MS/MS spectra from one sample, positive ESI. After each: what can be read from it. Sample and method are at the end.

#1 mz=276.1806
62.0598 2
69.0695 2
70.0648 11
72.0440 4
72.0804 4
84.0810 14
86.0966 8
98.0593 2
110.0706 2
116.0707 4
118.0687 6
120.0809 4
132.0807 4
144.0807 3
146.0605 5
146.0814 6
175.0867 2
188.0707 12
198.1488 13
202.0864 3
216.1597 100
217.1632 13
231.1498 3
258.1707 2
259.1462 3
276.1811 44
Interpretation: C13H26NO5+; most likely C13H25NO5 as [M+H]+. No structure assigned. RT 109 s.
Peaks: m/z 276.1811 C13H26NO5+ precursor | m/z 216.1597 C11H22NO3+ loss of C2H4O2 | m/z 198.1488 C11H20NO2+ loss of C2H6O3 | m/z 146.0814 C6H12NO3+ | m/z 146.0605 C9H8NO+ | m/z 132.0807 C9H10N+ | m/z 86.0966 C5H12N+ | m/z 84.0810 C5H10N+ | m/z 72.0804 C4H10N+ | m/z 70.0648 C4H8N+

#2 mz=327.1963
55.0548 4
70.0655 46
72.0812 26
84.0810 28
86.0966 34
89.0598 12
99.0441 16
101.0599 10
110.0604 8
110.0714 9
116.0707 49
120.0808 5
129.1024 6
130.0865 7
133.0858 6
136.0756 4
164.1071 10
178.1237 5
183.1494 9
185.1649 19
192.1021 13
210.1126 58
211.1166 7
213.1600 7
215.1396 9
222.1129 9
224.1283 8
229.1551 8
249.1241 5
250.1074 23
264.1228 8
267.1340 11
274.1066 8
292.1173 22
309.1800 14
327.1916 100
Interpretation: Small ions: 120.0808 C8H10N+, 116.0707 C5H10NO2+, 89.0598 C4H9O2+, 86.0966 C5H12N+, 84.0810 C5H10N+, 72.0812 C4H10N+, 70.0655 C4H8N+, 55.0548 C4H7+. Commonly read as 89.0598 (polyethylene glycol unit), 86.0966 (leucine or isoleucine immonium), 84.0810 (lysine or pipecolate immonium), though other structures fit. RT 109 s.

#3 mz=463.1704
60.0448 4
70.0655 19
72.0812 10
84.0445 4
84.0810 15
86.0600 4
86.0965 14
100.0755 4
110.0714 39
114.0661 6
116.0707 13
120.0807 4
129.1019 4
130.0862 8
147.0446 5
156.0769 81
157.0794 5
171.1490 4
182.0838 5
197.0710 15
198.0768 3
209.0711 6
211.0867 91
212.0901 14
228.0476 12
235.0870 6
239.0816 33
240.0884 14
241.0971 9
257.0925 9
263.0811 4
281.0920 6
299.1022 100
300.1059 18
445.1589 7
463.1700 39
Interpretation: Reads as metal adduct ion. RT 110 s.

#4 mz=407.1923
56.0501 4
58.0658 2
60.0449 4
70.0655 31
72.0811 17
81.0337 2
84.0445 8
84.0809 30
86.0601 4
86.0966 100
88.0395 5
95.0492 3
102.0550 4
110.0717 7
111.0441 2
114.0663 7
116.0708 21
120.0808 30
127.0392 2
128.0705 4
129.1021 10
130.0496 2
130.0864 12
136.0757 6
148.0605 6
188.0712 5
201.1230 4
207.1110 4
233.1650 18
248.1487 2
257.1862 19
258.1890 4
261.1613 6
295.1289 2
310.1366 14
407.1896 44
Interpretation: Ranked ion formulas (unconfirmed): C19H27N4O6+ 0.18. Small ions: 120.0808 C8H10N+, 116.0708 C5H10NO2+, 86.0966 C5H12N+, 84.0809 C5H10N+, 84.0445 C4H6NO+, 72.0811 C4H10N+, 70.0655 C4H8N+. Commonly read as 120.0808 (phenylalanine immonium), 86.0966 (leucine or isoleucine immonium), 84.0809 (lysine or pipecolate immonium), though other structures fit. RT 110 s.

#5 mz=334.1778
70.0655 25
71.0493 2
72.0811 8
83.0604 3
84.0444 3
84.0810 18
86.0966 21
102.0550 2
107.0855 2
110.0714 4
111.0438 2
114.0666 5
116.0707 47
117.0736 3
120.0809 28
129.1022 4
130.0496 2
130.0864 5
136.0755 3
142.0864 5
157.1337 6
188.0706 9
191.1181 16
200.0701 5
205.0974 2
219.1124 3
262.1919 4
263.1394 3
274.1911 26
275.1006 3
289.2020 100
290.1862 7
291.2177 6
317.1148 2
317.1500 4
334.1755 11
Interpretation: C14H28N3O4S+; most likely C14H27N3O4S as [M+H]+. No structure assigned. This scan alone may not settle the call. RT 110 s.
Possible structures for C14H27N3O4S [M+H]+ (probability): Ala-Ile-Met, CCC(C)C(NC(=O)C(C)N)C(=O)NC(CCSC)C(=O)O (29%) | Ala-Leu-Met, CSCCC(NC(=O)C(CC(C)C)NC(=O)C(C)N)C(=O)O (7%) | none of these (64%)
Peaks: m/z 200.0701 C4H14N3O4S+ | m/z 191.1181 C11H15N2O+ | m/z 157.1337 C8H17N2O+ | m/z 142.0864 C7H12NO2+ | m/z 130.0864 C6H12NO2+ | m/z 129.1022 C6H13N2O+ | m/z 120.0809 C8H10N+ | m/z 116.0707 C5H10NO2+ | m/z 114.0666 C4H8N3O+ | m/z 110.0714 C5H8N3+ | m/z 86.0966 C5H12N+ | m/z 84.0810 C5H10N+ | m/z 72.0811 C4H10N+ | m/z 70.0655 C4H8N+

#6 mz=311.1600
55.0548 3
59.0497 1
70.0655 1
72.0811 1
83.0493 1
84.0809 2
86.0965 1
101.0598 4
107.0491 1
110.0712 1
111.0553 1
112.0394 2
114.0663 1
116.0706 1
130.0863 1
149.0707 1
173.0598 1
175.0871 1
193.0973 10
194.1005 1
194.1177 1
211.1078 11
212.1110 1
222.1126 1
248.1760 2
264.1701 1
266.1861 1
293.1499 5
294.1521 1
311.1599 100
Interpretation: Ion formula probably C15H23N2O5+. RT 110 s.
Possible structures for C15H22N2O5 [M+H]+ (probability): 5-[[3-(4-carboxybutoxy)-2-pyridinyl]amino]pentanoic acid, O=C(O)CCCCNc1ncccc1OCCCCC(=O)O (31%) | O=C(O)CCCCN(CCCCC(=O)O)c1ncccc1O (in silico) (3%) | none of these (66%)
Peaks: m/z 311.1599 C15H23N2O5+ precursor | m/z 293.1499 C15H21N2O4+ loss of H2O | m/z 222.1126 C12H16NO3+ loss of C3H7NO2 | m/z 211.1078 C10H15N2O3+ | m/z 194.1177 C11H16NO2+ | m/z 193.0973 C10H13N2O2+ | m/z 175.0871 C10H11N2O+ | m/z 149.0707 C8H9N2O+ | m/z 130.0863 C6H12NO2+ | m/z 116.0706 C5H10NO2+ | m/z 112.0394 C5H6NO2+ | m/z 111.0553 C5H7N2O+ | m/z 107.0491 C7H7O+ | m/z 101.0598 C5H9O2+ | m/z 86.0965 C5H12N+ | m/z 84.0809 C5H10N+ | m/z 83.0493 C5H7O+ | m/z 72.0811 C4H10N+ | m/z 70.0655 C4H8N+ | m/z 59.0497 C3H7O+ | m/z 55.0548 C4H7+

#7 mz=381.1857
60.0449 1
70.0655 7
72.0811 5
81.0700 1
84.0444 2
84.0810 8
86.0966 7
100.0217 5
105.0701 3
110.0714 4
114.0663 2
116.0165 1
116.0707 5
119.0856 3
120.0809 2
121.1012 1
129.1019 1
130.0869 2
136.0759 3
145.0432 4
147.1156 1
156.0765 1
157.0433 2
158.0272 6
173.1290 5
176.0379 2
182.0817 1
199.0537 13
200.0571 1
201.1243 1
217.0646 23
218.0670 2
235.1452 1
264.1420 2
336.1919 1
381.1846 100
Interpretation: Small ions: 130.0869 C6H12NO2+, 120.0809 C8H10N+, 119.0856 C9H11+, 116.0707 C5H10NO2+, 105.0701 C8H9+, 86.0966 C5H12N+, 84.0810 C5H10N+, 84.0444 C4H6NO+, 81.0700 C6H9+, 72.0811 C4H10N+, 70.0655 C4H8N+, 60.0449 C2H6NO+. Commonly read as 86.0966 (leucine or isoleucine immonium), 84.0810 (lysine or pipecolate immonium), 70.0655 (proline immonium), though other structures fit. RT 111 s.

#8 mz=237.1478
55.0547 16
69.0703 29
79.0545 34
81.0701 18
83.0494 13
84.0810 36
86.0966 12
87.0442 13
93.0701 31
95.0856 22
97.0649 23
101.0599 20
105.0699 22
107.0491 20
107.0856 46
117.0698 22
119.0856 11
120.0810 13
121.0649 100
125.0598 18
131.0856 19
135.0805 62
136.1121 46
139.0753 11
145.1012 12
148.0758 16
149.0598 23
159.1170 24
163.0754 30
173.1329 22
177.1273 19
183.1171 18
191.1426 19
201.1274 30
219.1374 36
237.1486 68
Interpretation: Losses from the precursor: H2O to 219.1374, 2 H2O to 201.1274, CH2O2 to 191.1426, CH2O2 + H2O to 173.1329. Small ions: 173.1329 C13H17+, 159.1170 C12H15+, 145.1012 C11H13+, 131.0856 C10H11+, 119.0856 C9H11+, 117.0698 C9H9+, 107.0856 C8H11+, 105.0699 C8H9+, 95.0856 C7H11+, 93.0701 C7H9+, 87.0442 C4H7O2+, 86.0966 C5H12N+, 84.0810 C5H10N+, 81.0701 C6H9+, 79.0545 C6H7+, 69.0703 C5H9+, 55.0547 C4H7+. Commonly read as 84.0810 (lysine or pipecolate immonium), though other structures fit. RT 111 s.

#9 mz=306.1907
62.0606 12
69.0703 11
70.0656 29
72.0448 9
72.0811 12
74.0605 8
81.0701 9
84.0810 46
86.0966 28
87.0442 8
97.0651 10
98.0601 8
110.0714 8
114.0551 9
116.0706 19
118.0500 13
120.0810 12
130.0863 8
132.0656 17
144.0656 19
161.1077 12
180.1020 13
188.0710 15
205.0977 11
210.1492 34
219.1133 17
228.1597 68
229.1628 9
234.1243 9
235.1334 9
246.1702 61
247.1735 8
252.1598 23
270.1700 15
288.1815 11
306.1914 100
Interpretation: C14H28NO6+; most likely C14H27NO6 as [M+H]+. No structure assigned. RT 111 s.
Peaks: m/z 306.1914 C14H28NO6+ precursor | m/z 288.1815 C14H26NO5+ loss of H2O | m/z 270.1700 C14H24NO4+ loss of 2 H2O | m/z 252.1598 C14H22NO3+ loss of 3 H2O | m/z 246.1702 C12H24NO4+ loss of C2H4O2 | m/z 235.1334 C14H19O3+ loss of H9NO3 | m/z 234.1243 C14H18O3+• | m/z 228.1597 C12H22NO3+ loss of C2H6O3 | m/z 210.1492 C12H20NO2+ loss of C2H8O4 | m/z 144.0656 C6H10NO3+ | m/z 132.0656 C5H10NO3+ | m/z 130.0863 C6H12NO2+ | m/z 120.0810 C8H10N+ | m/z 118.0500 C4H8NO3+ | m/z 116.0706 C5H10NO2+ | m/z 114.0551 C5H8NO2+ | m/z 98.0601 C5H8NO+ | m/z 97.0651 C6H9O+ | m/z 87.0442 C4H7O2+ | m/z 86.0966 C5H12N+ | m/z 84.0810 C5H10N+ | m/z 81.0701 C6H9+ | m/z 74.0605 C3H8NO+ | m/z 72.0811 C4H10N+ | m/z 72.0448 C3H6NO+ | m/z 70.0656 C4H8N+ | m/z 69.0703 C5H9+ | m/z 62.0606 C2H8NO+

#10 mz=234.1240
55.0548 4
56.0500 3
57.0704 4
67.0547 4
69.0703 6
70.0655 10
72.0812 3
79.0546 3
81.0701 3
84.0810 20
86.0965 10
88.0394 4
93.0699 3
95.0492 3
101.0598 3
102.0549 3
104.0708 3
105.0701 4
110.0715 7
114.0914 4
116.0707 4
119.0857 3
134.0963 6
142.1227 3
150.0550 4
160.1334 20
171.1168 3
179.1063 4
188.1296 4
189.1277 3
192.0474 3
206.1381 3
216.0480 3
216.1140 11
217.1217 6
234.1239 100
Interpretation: Ion formula probably C12H16N3O2+. This scan alone may not settle the call. RT 111 s.
Peaks: m/z 234.1239 C12H16N3O2+ precursor | m/z 217.1217 C12H15N3O+• | m/z 216.1140 C12H14N3O+ loss of H2O | m/z 179.1063 C11H15O2+ loss of CHN3 | m/z 150.0550 C8H8NO2+ loss of C4H8N2 | m/z 134.0963 C9H12N+ | m/z 119.0857 C9H11+ | m/z 116.0707 C5H10NO2+ | m/z 114.0914 C6H12NO+ | m/z 110.0715 C5H8N3+ | m/z 105.0701 C8H9+ | m/z 104.0708 C4H10NO2+ | m/z 102.0549 C4H8NO2+ | m/z 101.0598 C5H9O2+ | m/z 95.0492 C6H7O+ | m/z 93.0699 C7H9+ | m/z 88.0394 C3H6NO2+ | m/z 86.0965 C5H12N+ | m/z 84.0810 C5H10N+ | m/z 81.0701 C6H9+ | m/z 79.0546 C6H7+ | m/z 72.0812 C4H10N+ | m/z 70.0655 C4H8N+ | m/z 69.0703 C5H9+ | m/z 67.0547 C5H7+ | m/z 57.0704 C4H9+ | m/z 56.0500 C3H6N+ | m/z 55.0548 C4H7+

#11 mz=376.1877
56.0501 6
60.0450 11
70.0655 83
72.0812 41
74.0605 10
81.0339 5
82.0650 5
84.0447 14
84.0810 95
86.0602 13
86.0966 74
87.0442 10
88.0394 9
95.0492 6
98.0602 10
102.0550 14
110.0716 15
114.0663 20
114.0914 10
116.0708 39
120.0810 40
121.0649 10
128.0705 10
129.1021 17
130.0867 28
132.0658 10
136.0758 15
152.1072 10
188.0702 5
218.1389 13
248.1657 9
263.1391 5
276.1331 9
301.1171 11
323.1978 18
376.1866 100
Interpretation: C19H26N3O5+; most likely C19H25N3O5 as [M+H]+. No structure assigned. This scan alone may not settle the call. RT 111 s.
Peaks: m/z 376.1866 C19H26N3O5+ precursor | m/z 301.1171 C16H17N2O4+ loss of C3H9NO | m/z 276.1331 C14H18N3O3+ | m/z 263.1391 C14H19N2O3+ | m/z 248.1657 C15H22NO2+ | m/z 218.1389 C10H20NO4+ | m/z 188.0702 C11H10NO2+ | m/z 152.1072 C9H14NO+ | m/z 136.0758 C8H10NO+ | m/z 132.0658 C5H10NO3+ | m/z 130.0867 C6H12NO2+ | m/z 129.1021 C6H13N2O+ | m/z 128.0705 C6H10NO2+ | m/z 121.0649 C8H9O+ | m/z 120.0810 C8H10N+ | m/z 116.0708 C5H10NO2+ | m/z 114.0914 C6H12NO+ | m/z 114.0663 C4H8N3O+ | m/z 110.0716 C5H8N3+ | m/z 102.0550 C4H8NO2+ | m/z 98.0602 C5H8NO+ | m/z 95.0492 C6H7O+ | m/z 88.0394 C3H6NO2+ | m/z 87.0442 C4H7O2+ | m/z 86.0966 C5H12N+ | m/z 86.0602 C4H8NO+ | m/z 84.0810 C5H10N+ | m/z 84.0447 C4H6NO+ | m/z 82.0650 C5H8N+ | m/z 81.0339 C5H5O+ | m/z 74.0605 C3H8NO+ | m/z 72.0812 C4H10N+ | m/z 70.0655 C4H8N+ | m/z 60.0450 C2H6NO+ | m/z 56.0501 C3H6N+

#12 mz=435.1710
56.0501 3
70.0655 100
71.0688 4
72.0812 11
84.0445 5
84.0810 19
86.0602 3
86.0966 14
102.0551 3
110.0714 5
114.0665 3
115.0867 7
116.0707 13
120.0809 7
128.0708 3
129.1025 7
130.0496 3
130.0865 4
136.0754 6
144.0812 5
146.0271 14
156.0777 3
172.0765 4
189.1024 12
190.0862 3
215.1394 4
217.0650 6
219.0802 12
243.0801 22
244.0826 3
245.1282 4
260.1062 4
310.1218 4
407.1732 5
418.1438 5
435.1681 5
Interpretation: Ranked ion formulas (unconfirmed): C28H23N2O3+ 0.65; C20H27N4O5S+ 0.21. The first would be C28H22N2O3 as [M+H]+. Under C28H23N2O3+: fragments: 418.1438 C28H20NO3+, 407.1732 C27H23N2O2+, 243.0801 C18H11O+, 219.0802 C16H11O+, 217.0650 C16H9O+, 189.1024 C11H13N2O+, 172.0765 C11H10NO+, 144.0812 C10H10N+, 136.0754 C8H10NO+, 120.0809 C8H10N+, 116.0707 C5H10NO2+, 115.0867 C5H11N2O+, 84.0810 C5H10N+, 84.0445 C4H6NO+, 72.0812 C4H10N+, 70.0655 C4H8N+. RT 112 s.

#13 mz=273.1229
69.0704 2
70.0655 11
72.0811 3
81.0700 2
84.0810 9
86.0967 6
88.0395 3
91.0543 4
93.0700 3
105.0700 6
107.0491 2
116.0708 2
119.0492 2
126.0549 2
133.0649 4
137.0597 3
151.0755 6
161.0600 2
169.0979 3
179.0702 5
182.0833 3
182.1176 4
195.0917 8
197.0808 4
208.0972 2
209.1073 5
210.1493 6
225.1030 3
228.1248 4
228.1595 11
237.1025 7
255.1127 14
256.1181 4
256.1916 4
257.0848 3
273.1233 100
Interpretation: Ion formula probably C15H17N2O3+. RT 112 s.
Peaks: m/z 273.1233 C15H17N2O3+ precursor | m/z 255.1127 C15H15N2O2+ loss of H2O | m/z 237.1025 C15H13N2O+ loss of 2 H2O | m/z 228.1248 C14H16N2O+• | m/z 225.1030 C14H13N2O+ loss of CH4O2 | m/z 209.1073 C14H13N2+ loss of CH2O2 + H2O | m/z 208.0972 C11H14NO3+ loss of C4H3N | m/z 195.0917 C13H11N2+ loss of C2H6O3 | m/z 182.0833 C12H10N2+• | m/z 179.0702 C10H11O3+ loss of C5H6N2 | m/z 169.0979 C8H13N2O2+ | m/z 161.0600 C10H9O2+ | m/z 151.0755 C9H11O2+ | m/z 137.0597 C8H9O2+ | m/z 133.0649 C9H9O+ | m/z 126.0549 C6H8NO2+ | m/z 119.0492 C8H7O+ | m/z 116.0708 C5H10NO2+ | m/z 107.0491 C7H7O+ | m/z 105.0700 C8H9+ | m/z 93.0700 C7H9+ | m/z 91.0543 C7H7+ | m/z 88.0395 C3H6NO2+ | m/z 86.0967 C5H12N+ | m/z 84.0810 C5H10N+ | m/z 81.0700 C6H9+ | m/z 72.0811 C4H10N+ | m/z 70.0655 C4H8N+ | m/z 69.0704 C5H9+

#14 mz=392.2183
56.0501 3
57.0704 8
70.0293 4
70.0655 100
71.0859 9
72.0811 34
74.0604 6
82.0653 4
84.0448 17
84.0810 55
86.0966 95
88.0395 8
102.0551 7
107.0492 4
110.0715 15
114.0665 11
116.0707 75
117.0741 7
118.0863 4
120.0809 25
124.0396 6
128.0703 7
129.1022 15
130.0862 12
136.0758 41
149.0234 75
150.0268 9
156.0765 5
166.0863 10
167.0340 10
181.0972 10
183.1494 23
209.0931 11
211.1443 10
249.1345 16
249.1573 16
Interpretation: [M+H]+ of C20H29N3O5; a weak lead is Ile-Tyr-Pro, CCC(C)C(N)C(=O)NC(Cc1ccc(O)cc1)C(=O)N1CCCC1C(=O)O or something close to it. Likely class: Carboxylic acids and derivatives. RT 113 s.
Possible structures for C20H29N3O5 [M+H]+ (probability): Ile-Tyr-Pro, CCC(C)C(N)C(=O)NC(Cc1ccc(O)cc1)C(=O)N1CCCC1C(=O)O (11%) | Leu-Tyr-Pro, CC(C)CC(N)C(=O)NC(Cc1ccc(O)cc1)C(=O)N1CCCC1C(=O)O (9%) | none of these (80%)
Peaks: m/z 249.1345 C14H19NO3+• | m/z 211.1443 C11H19N2O2+ | m/z 209.0931 C10H13N2O3+ | m/z 183.1494 C10H19N2O+ | m/z 181.0972 C9H13N2O2+ | m/z 167.0340 C8H7O4+ | m/z 166.0863 C9H12NO2+ | m/z 156.0765 C6H10N3O2+ | m/z 149.0234 C8H5O3+ | m/z 136.0758 C8H10NO+ | m/z 130.0862 C6H12NO2+ | m/z 129.1022 C6H13N2O+ | m/z 128.0703 C6H10NO2+ | m/z 124.0396 C6H6NO2+ | m/z 120.0809 C8H10N+ | m/z 116.0707 C5H10NO2+ | m/z 114.0665 C4H8N3O+ | m/z 110.0715 C5H8N3+ | m/z 102.0551 C4H8NO2+ | m/z 88.0395 C3H6NO2+ | m/z 86.0966 C5H12N+ | m/z 84.0810 C5H10N+ | m/z 84.0448 C4H6NO+ | m/z 74.0604 C3H8NO+ | m/z 72.0811 C4H10N+ | m/z 71.0859 C5H11+ | m/z 70.0655 C4H8N+ | m/z 57.0704 C4H9+

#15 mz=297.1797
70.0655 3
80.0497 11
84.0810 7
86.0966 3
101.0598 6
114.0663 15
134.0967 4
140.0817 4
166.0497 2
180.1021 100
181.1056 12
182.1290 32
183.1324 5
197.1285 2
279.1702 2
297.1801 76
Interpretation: Ranked ion formulas (unconfirmed): C15H25N2O4+ 0.49. Small ions: 84.0810 C5H10N+, 80.0497 C5H6N+. RT 113 s.

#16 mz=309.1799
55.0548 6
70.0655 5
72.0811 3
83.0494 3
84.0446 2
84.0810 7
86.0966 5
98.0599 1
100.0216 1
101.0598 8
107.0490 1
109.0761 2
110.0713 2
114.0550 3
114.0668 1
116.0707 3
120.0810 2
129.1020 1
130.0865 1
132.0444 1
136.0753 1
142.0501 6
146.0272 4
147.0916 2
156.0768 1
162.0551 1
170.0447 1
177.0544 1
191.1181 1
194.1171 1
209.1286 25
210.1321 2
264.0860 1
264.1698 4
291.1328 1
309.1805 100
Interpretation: C16H25N2O4+; most likely C16H24N2O4 as [M+H]+. No structure assigned. This scan alone may not settle the call. RT 113 s.
Peaks: m/z 309.1805 C16H25N2O4+ precursor | m/z 209.1286 C11H17N2O2+ | m/z 194.1171 C11H16NO2+ | m/z 191.1181 C11H15N2O+ | m/z 170.0447 C7H8NO4+ | m/z 162.0551 C9H8NO2+ | m/z 147.0916 C9H11N2+ | m/z 142.0501 C6H8NO3+ | m/z 136.0753 C8H10NO+ | m/z 132.0444 C8H6NO+ | m/z 130.0865 C6H12NO2+ | m/z 129.1020 C6H13N2O+ | m/z 120.0810 C8H10N+ | m/z 116.0707 C5H10NO2+ | m/z 114.0550 C5H8NO2+ | m/z 109.0761 C6H9N2+ | m/z 101.0598 C5H9O2+ | m/z 86.0966 C5H12N+ | m/z 84.0810 C5H10N+ | m/z 84.0446 C4H6NO+ | m/z 83.0494 C5H7O+ | m/z 72.0811 C4H10N+ | m/z 70.0655 C4H8N+ | m/z 55.0548 C4H7+

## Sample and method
Species: Mus musculus
MS platform: Q Exactive
Study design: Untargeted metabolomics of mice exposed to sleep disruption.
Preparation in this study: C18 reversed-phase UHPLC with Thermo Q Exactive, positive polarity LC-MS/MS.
Sample: treatment: sleep disruption (group not specified); method: C18 reversed-phase UHPLC, positive mode, Q Exactive; strain: C57BL/6N
Data set: ONR MouseStudy
Repository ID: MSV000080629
